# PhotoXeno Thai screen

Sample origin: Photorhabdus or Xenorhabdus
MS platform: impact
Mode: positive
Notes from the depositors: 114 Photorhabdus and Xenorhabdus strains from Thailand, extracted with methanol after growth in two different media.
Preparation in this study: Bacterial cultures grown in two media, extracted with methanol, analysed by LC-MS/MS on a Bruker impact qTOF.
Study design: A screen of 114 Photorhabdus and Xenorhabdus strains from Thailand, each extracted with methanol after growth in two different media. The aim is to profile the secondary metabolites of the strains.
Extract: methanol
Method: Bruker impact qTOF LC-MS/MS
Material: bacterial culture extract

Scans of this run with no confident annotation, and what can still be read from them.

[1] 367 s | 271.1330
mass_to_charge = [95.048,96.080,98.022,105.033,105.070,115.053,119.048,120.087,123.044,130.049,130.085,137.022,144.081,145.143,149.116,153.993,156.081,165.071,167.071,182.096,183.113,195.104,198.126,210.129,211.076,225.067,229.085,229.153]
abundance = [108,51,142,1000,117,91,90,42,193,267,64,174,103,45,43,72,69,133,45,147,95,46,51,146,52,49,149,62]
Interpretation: Ion formula probably C17H19O3+. A better scan would help confirm this.
Assigned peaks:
  95.048 C6H7O+
  105.033 C7H5O+
  105.070 C8H9+
  115.053 C9H7+
  119.048 C8H7O+
  123.044 C7H7O2+
  137.022 C7H5O3+
  211.076 C14H11O2+ (C3H8O lost)
  229.085 C14H13O3+ (C3H6 lost)

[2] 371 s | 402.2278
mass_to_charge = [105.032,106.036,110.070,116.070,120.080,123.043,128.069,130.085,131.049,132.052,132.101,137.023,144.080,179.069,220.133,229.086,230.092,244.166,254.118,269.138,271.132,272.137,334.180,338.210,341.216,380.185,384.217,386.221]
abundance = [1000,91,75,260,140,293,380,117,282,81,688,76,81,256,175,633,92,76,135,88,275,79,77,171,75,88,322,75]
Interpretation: Neutral losses: H2O to 384.217, CH2O2 + H2O to 338.210. Candidate ion formulas, none certain: C20H36NO5S+ (score 0.53, explains 91%); C23H32NO5+ (score 0.46, explains 94%). The first would be C20H35NO5S as [M+H]+. Assuming C20H36NO5S+: fragment formulas: 384.217 C20H34NO4S+, 341.216 C19H33O3S+, 334.180 C19H28NO2S+, 271.132 C14H23O3S+, 254.118 C13H20NO2S+, 229.086 C11H17O3S+, 179.069 C10H11O3+, 144.080 C10H10N+, 137.023 C7H5O3+, 132.101 C6H14NO2+, 131.049 C9H7O+, 130.085 C6H12NO2+, 128.069 C6H10NO2+, 123.043 C7H7O2+, 116.070 C5H10NO2+, 105.032 C7H5O+.

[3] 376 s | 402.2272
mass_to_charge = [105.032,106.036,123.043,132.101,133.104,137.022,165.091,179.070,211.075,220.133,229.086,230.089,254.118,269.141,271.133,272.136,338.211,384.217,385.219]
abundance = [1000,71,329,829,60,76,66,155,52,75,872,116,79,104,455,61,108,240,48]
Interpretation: Neutral losses: H2O to 384.217, CH2O2 + H2O to 338.211.

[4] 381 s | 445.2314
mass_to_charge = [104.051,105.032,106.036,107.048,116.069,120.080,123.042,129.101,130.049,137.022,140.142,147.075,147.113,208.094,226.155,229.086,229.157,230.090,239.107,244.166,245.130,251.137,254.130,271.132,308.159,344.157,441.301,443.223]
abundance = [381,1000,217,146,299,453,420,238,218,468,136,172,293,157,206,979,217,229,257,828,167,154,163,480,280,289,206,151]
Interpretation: Low-mass fragments fit 140.142 C9H18N+, 116.069 C5H10NO2+. Candidate ion formulas, none certain: C24H33N2O6+ (score 0.12, explains 91%).

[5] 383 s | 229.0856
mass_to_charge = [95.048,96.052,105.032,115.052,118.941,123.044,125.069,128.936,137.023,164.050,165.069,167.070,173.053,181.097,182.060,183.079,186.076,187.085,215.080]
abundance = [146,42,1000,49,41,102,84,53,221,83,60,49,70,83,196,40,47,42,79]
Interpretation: C14H13O3+; most likely C14H12O3 as [M+H]+. No structure assigned.
Possible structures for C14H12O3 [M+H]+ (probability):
  33% Benzilic acid, O=C(O)C(O)(c1ccccc1)c1ccccc1
  5% 2-Methoxyphenyl benzoate, COc1ccccc1OC(=O)c1ccccc1
  62% other
Assigned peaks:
  95.048 C6H7O+
  105.032 C7H5O+
  115.052 C9H7+
  123.044 C7H7O2+
  137.023 C7H5O3+ (C7H8 lost)
  165.069 C13H9+ (CH2O2 + H2O lost)
  183.079 C13H11O+ (CH2O2 lost)

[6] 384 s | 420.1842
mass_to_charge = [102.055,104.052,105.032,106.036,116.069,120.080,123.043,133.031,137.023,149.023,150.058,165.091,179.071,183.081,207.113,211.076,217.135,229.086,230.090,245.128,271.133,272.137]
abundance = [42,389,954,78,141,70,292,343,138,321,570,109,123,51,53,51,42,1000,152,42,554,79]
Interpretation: Low-mass fragments fit 116.069 C5H10NO2+. Candidate ion formulas, none certain: C22H30NO5S+ (score 0.19, explains 97%).

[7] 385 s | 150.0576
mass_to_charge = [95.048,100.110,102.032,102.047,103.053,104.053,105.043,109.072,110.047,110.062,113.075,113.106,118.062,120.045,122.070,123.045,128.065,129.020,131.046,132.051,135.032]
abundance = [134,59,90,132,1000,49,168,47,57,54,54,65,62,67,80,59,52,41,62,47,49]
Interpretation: Ion formula probably C5H12NO2S+. Some main peaks are unassigned, so the spectrum may be mixed.

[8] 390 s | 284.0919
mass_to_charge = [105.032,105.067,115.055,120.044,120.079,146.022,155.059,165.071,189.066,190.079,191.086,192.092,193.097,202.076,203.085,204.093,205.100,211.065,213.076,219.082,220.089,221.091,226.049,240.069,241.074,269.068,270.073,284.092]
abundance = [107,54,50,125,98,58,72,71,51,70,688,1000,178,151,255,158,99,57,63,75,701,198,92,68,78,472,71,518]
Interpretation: Reads as calcium adduct ion (CaC12H20O5+).

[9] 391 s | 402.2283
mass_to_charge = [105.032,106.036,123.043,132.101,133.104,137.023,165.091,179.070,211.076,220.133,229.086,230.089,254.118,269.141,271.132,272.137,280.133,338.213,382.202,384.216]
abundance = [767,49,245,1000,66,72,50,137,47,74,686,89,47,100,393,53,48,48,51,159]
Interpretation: Neutral losses: H2O to 384.216. Candidate ion formulas, none certain: C20H36NO5S+ (score 0.72, explains 90%). The first would be C20H35NO5S as [M+H]+. Assuming C20H36NO5S+: fragments: 384.216 C20H34NO4S+, 338.213 C19H32NO2S+, 271.132 C14H23O3S+, 269.141 C11H25O5S+, 254.118 C13H20NO2S+, 229.086 C11H17O3S+, 179.070 C10H11O3+, 165.091 C10H13O2+, 137.023 C7H5O3+, 132.101 C6H14NO2+, 123.043 C7H7O2+, 105.032 C7H5O+.

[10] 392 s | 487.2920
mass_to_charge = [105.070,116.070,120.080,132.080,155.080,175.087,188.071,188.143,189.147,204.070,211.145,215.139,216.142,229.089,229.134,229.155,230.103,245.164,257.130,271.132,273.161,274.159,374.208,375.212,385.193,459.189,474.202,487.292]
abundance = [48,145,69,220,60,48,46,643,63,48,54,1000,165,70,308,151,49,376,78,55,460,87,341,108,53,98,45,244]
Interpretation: C26H39N4O5+; most likely C26H38N4O5 as [M+H]+. No structure assigned.
Assigned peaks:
  105.070 C8H9+
  116.070 C5H10NO2+
  132.080 C9H10N+
  155.080 C7H11N2O2+
  175.087 C10H11N2O+
  188.071 C11H10NO2+
  188.143 C13H18N+
  215.139 C10H19N2O3+
  229.089 C8H13N4O4+
  229.134 C14H17N2O+
  245.164 C15H21N2O+
  271.132 C17H19O3+
  273.161 C16H21N2O2+
  487.292 C26H39N4O5+ precursor

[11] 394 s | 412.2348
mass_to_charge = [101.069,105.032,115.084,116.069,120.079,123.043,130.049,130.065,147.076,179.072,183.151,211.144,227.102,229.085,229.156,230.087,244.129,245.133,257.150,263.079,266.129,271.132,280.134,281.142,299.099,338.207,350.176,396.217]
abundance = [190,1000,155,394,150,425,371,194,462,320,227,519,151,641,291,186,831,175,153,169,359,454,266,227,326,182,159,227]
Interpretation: Low-mass fragments fit 116.069 C5H10NO2+, 115.084 C5H11N2O+, 101.069 C4H9N2O+.

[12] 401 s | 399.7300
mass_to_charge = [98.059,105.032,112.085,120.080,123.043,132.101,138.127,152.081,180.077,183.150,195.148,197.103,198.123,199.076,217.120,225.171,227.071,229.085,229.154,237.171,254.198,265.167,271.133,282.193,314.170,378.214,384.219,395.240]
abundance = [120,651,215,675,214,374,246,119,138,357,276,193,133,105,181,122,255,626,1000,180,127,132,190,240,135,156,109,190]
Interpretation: No confident match or formula.

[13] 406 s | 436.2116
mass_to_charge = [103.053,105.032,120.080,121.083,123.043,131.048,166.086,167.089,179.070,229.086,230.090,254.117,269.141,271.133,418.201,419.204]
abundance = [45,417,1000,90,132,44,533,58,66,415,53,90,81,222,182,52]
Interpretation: Neutral losses: H2O to 418.201. Candidate ion formulas, none certain: C26H30NO5+ (score 0.86, explains 94%). Assuming C26H30NO5+: fragments: 418.201 C26H28NO4+, 271.133 C17H19O3+, 254.117 C16H16NO2+, 229.086 C14H13O3+, 179.070 C10H11O3+, 166.086 C9H12NO2+, 131.048 C9H7O+, 123.043 C7H7O2+, 105.032 C7H5O+, 103.053 C8H7+.

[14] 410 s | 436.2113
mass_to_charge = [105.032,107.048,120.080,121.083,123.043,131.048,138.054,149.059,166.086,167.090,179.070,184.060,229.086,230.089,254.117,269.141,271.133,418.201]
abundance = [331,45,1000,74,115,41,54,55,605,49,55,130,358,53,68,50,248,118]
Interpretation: Neutral losses: H2O to 418.201. Candidate ion formulas, none certain: C26H30NO5+ (score 0.85, explains 93%). Assuming C26H30NO5+: fragments: 418.201 C26H28NO4+, 271.133 C17H19O3+, 254.117 C16H16NO2+, 229.086 C14H13O3+, 184.060 C8H10NO4+, 179.070 C10H11O3+, 166.086 C9H12NO2+, 149.059 C9H9O2+, 138.054 C7H8NO2+, 131.048 C9H7O+, 123.043 C7H7O2+, 107.048 C7H7O+, 105.032 C7H5O+.

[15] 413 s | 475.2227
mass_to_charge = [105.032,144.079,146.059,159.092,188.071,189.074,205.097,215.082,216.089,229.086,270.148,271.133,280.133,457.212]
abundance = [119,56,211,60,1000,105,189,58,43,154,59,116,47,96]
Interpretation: Candidate ion formulas, none certain: C25H35N2O5S+ (score 0.15, explains 100%); C28H31N2O5+ (score 0.08, explains 100%).

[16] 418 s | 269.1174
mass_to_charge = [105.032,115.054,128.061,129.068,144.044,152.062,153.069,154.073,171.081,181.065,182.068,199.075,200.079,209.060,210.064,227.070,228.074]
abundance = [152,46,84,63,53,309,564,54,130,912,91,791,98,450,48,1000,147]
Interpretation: Ion formula probably C17H17O3+.
Assigned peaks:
  105.032 C7H5O+
  115.054 C9H7+
  129.068 C10H9+
  153.069 C12H9+
  171.081 C12H11O+ (C5H6O2 lost)
  181.065 C13H9O+ (C4H8O2 lost)
  199.075 C13H11O2+ (C4H6O lost)
  209.060 C14H9O2+ (C3H8O lost)
  227.070 C14H11O3+ (C3H6 lost)

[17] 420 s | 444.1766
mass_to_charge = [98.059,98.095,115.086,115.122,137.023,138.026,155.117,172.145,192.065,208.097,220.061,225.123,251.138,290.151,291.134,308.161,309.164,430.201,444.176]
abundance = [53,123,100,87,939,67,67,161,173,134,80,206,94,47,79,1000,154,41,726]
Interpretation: Likely Photobactin, CC1OC(c2cccc(O)c2O)=NC1C(=O)NCCCCNC(=O)c1cccc(O)c1O (C22H25N3O7, [M+H]+). Likely class: Benzene and substituted derivatives.
Possible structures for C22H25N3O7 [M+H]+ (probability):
  76% Photobactin, CC1OC(c2cccc(O)c2O)=NC1C(=O)NCCCCNC(=O)c1cccc(O)c1O
  24% other
Assigned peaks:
  98.059 C5H8NO+
  98.095 C6H12N+
  115.086 C5H11N2O+
  115.122 C6H15N2+
  137.023 C7H5O3+
  155.117 C8H15N2O+
  192.065 C10H10NO3+
  208.097 C11H14NO3+
  220.061 C11H10NO4+
  251.138 C13H19N2O3+
  444.176 C22H26N3O7+ precursor

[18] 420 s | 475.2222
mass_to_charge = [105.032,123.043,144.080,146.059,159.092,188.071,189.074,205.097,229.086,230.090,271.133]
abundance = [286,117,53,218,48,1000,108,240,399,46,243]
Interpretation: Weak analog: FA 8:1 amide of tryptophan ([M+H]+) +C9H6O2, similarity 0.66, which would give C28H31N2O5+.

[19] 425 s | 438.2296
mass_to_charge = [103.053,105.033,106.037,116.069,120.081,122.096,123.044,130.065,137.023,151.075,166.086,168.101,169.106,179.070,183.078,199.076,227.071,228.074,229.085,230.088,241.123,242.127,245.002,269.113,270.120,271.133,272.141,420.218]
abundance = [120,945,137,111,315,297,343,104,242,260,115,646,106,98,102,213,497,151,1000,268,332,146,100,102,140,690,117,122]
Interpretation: Neutral losses: H2O to 420.218. Low-mass fragments fit 116.069 C5H10NO2+.
